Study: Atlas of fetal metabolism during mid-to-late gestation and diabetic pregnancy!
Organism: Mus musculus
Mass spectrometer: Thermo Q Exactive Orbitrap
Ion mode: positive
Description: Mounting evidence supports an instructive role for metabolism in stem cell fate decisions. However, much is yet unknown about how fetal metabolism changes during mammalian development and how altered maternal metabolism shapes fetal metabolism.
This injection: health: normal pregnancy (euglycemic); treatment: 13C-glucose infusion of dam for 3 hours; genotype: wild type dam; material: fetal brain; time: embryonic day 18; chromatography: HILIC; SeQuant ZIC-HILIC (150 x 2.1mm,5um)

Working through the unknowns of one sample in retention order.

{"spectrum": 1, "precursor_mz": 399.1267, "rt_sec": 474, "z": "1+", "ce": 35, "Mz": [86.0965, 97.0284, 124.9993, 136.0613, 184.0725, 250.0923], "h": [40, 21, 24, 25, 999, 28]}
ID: Candidate ion formulas, none certain: C12H24N4O9P+ 0.23.

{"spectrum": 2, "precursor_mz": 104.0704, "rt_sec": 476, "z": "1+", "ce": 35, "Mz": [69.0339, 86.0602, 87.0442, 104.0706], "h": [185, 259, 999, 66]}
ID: Likely gamma-Aminobutyric acid, NCCCC(=O)O (C4H9NO2, [M+H]+).
Ranked candidates for C4H9NO2 [M+H]+: gamma-Aminobutyric acid, NCCCC(=O)O (0.75); other (0.25)
Annotated peaks: 104.0706 = C4H10NO2+ precursor; 87.0442 = C4H7O2+; 86.0602 = C4H8NO+; 69.0339 = C4H5O+

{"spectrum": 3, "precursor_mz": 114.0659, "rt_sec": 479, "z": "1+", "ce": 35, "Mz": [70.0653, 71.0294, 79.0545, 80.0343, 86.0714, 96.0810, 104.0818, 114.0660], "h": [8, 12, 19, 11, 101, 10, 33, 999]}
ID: Likely formula C4H7N3O ([M+H]+, ion C4H8N3O+). This scan alone may not settle the call.
Ranked candidates: Creatinine, CN1CC(=O)NC1=N as [M+H]+ (0.48); Creatine, CN(CC(=O)O)C(=N)N as [M+H-H2O]+ (0.11); other (0.41)
Annotated peaks: 114.0660 = C4H8N3O+ precursor; 86.0714 = C3H8N3+

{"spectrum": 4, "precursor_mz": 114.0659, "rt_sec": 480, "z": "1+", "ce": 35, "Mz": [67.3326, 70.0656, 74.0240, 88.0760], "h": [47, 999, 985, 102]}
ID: Tentative composition C4H8N3O+. This scan alone may not settle the call. Some main peaks are unassigned, so the spectrum may be mixed.

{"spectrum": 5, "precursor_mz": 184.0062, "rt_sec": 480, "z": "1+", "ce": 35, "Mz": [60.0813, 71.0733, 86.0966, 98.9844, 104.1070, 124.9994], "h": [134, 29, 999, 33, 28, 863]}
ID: No annotation. The spectrum may be mixed.

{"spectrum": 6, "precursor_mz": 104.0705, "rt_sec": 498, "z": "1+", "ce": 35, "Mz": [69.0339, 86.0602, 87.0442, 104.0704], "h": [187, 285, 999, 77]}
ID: Likely gamma-Aminobutyric acid, NCCCC(=O)O (C4H9NO2, [M+H]+).
Ranked candidates for C4H9NO2 [M+H]+: gamma-Aminobutyric acid, NCCCC(=O)O (0.75); other (0.25)
Annotated peaks: 104.0704 = C4H10NO2+ precursor; 87.0442 = C4H7O2+; 86.0602 = C4H8NO+; 69.0339 = C4H5O+

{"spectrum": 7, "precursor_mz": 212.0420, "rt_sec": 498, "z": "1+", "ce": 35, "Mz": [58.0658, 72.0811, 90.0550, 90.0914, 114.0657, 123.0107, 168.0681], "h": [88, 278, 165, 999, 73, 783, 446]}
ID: Tentative composition C4H11N3O5P+. The spectrum may be mixed.

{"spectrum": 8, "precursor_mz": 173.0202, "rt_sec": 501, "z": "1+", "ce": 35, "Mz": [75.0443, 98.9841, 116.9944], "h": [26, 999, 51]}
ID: Candidate ion formulas, none certain: C5H10KO4+ 0.10.
